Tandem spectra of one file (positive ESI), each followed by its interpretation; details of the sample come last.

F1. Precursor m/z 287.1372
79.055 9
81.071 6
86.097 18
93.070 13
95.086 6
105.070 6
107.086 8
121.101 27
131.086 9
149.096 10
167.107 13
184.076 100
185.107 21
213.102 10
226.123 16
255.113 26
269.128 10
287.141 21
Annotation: Fragments with one fitting formula: 149.096 C10H13O+, 131.086 C10H11+, 121.101 C9H13+, 107.086 C8H11+, 105.070 C8H9+, 95.086 C7H11+, 93.070 C7H9+, 86.097 C5H12N+. Formula: undetermined. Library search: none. Retention 593 s.

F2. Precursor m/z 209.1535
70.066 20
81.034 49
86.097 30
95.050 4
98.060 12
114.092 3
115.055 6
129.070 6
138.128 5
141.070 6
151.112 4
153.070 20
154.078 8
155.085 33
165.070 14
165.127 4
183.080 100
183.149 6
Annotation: Fragments with one fitting formula: 138.128 C9H16N+, 86.097 C5H12N+, 81.034 C5H5O+. Possible markers: 86.097 (leucine or isoleucine immonium). Formula: undetermined. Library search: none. Retention 592 s.

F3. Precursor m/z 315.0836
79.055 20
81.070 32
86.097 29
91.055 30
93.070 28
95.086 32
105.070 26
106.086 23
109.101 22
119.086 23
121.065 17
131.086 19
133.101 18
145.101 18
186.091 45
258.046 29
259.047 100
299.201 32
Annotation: Fragments with one fitting formula: 145.101 C11H13+, 133.101 C10H13+, 131.086 C10H11+, 121.065 C8H9O+, 119.086 C9H11+, 109.101 C8H13+, 106.086 C4H12NO2+, 105.070 C8H9+, 95.086 C7H11+, 93.070 C7H9+, 91.055 C7H7+, 86.097 C5H12N+, 81.070 C6H9+, 79.055 C6H7+. Possible markers: 91.055 (benzyl or tropylium), 86.097 (leucine or isoleucine immonium). Formula: undetermined. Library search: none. Retention 590 s.

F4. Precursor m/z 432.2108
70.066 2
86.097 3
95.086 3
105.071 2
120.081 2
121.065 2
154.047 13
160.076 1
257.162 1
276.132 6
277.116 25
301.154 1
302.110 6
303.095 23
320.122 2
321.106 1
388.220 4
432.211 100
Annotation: Likely formula C20H31N3O6 ([M+Na]+, ion C20H31N3NaO6+). Retention 588 s.
Annotated peaks: m/z 70.066 C4H8N+ | m/z 86.097 C5H12N+ | m/z 95.086 C7H11+ | m/z 105.071 C8H9+ | m/z 120.081 C8H10N+ | m/z 121.065 C8H9O+ | m/z 154.047 C5H9NNaO3+ | m/z 160.076 C10H10NO+ | m/z 257.162 C14H22N2NaO+ | m/z 276.132 C12H19N3NaO3+ | m/z 277.116 C12H18N2NaO4+ | m/z 303.095 C13H16N2NaO5+ | m/z 320.122 C13H19N3NaO5+ | m/z 321.106 C13H18N2NaO6+ | m/z 388.220 C19H31N3NaO4+ | m/z 432.211 C20H31N3NaO6+ precursor

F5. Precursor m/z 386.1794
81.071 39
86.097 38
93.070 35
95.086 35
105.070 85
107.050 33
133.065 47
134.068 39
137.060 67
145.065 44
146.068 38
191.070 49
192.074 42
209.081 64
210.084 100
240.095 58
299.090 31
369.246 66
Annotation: Fragments with one fitting formula: 107.050 C7H7O+, 105.070 C8H9+, 95.086 C7H11+, 93.070 C7H9+, 86.097 C5H12N+. Possible markers: 86.097 (leucine or isoleucine immonium). Formula: undetermined. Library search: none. Retention 600 s.

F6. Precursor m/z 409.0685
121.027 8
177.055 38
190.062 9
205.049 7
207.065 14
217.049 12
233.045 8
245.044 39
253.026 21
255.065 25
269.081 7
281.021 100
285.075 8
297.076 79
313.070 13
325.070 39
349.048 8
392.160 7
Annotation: Likely metal adduct ion. Retention 589 s.

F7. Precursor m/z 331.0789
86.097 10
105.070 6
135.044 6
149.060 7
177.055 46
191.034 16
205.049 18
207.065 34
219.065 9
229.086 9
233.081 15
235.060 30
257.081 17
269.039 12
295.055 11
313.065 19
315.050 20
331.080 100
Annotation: Fragments with one fitting formula: 105.070 C8H9+, 86.097 C5H12N+. Possible markers: 86.097 (leucine or isoleucine immonium). Formula: undetermined. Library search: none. Retention 601 s.

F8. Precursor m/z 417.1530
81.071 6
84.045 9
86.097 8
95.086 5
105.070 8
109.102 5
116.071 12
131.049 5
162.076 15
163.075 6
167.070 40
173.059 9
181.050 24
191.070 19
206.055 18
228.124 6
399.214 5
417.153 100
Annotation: Fragments with one fitting formula: 162.076 C6H12NO4+, 116.071 C5H10NO2+, 109.102 C8H13+, 105.070 C8H9+, 95.086 C7H11+, 86.097 C5H12N+, 84.045 C4H6NO+. Possible markers: 84.045 (glutamate or glutamine fragment). Formula: undetermined. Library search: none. Retention 598 s.

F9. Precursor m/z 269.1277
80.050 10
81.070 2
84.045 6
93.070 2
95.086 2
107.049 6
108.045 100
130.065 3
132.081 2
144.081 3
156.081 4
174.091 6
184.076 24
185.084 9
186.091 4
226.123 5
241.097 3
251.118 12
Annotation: Likely calcium adduct ion: CaC10H24NO3Na+. Retention 593 s.

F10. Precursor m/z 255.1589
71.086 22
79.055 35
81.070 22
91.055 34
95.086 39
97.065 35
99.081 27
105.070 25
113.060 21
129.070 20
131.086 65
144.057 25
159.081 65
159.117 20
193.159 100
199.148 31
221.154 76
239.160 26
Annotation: Fragments with one fitting formula: 113.060 C6H9O2+, 105.070 C8H9+, 99.081 C6H11O+, 97.065 C6H9O+, 95.086 C7H11+, 91.055 C7H7+, 81.070 C6H9+, 79.055 C6H7+. Possible markers: 91.055 (benzyl or tropylium). Formula: undetermined. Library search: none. Retention 597 s.

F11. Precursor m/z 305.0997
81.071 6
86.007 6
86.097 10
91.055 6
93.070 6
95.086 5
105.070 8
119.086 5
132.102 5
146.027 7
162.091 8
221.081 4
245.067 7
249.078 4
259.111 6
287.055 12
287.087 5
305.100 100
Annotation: Fragments with one fitting formula: 132.102 C6H14NO2+, 119.086 C9H11+, 105.070 C8H9+, 95.086 C7H11+, 93.070 C7H9+, 91.055 C7H7+, 86.097 C5H12N+. Possible markers: 91.055 (benzyl or tropylium), 86.097 (leucine or isoleucine immonium). Formula: undetermined. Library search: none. Retention 599 s.

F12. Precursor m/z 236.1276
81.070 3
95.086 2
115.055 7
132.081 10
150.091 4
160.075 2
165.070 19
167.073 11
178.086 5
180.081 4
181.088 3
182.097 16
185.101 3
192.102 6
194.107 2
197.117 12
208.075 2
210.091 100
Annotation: Neutral losses: 3 H2O to 182.097. Fragments with one fitting formula: 132.081 C9H10N+, 115.055 C9H7+. Formula: undetermined. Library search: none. Retention 596 s.

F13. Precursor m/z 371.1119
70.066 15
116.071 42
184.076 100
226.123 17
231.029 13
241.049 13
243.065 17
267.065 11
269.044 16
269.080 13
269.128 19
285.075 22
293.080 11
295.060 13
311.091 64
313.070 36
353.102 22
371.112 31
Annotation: Neutral losses: H2O to 353.102, C2H4O2 to 311.091. Fragments with one fitting formula: 116.071 C5H10NO2+. Tentative formulas, best first: C12H23N2O9S+, score 0.28. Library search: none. Retention 590 s.

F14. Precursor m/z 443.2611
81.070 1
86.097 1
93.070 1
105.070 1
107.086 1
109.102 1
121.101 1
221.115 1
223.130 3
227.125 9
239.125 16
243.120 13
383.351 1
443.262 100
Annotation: Fragments with one fitting formula: 107.086 C8H11+. Tentative formulas, best first: C21H40NaO8+, score 0.43. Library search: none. Retention 591 s.

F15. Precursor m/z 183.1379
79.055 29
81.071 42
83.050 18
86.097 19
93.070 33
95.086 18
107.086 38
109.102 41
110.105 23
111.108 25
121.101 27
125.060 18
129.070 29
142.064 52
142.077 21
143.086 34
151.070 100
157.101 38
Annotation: Fragments with one fitting formula: 125.060 C7H9O2+, 121.101 C9H13+, 109.102 C8H13+, 107.086 C8H11+, 95.086 C7H11+, 93.070 C7H9+, 83.050 C5H7O+, 81.071 C6H9+. Formula: undetermined. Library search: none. Retention 591 s.

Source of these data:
MS platform: Q Exactive
Study design: Streptomyces scabiei 87.22 was grown on three media (modified MYM, YMS and OBA) and extracted with ethyl acetate. Medium-only controls were run alongside cultures to separate strain metabolites from medium background.
Sample metadata: extract: ethyl acetate; run type: medium control; medium: modified YMS agar
Dataset: Streptomyces scabiei 87.22 MYMm/YMSm/OBA positive and negative ionization mode
MassIVE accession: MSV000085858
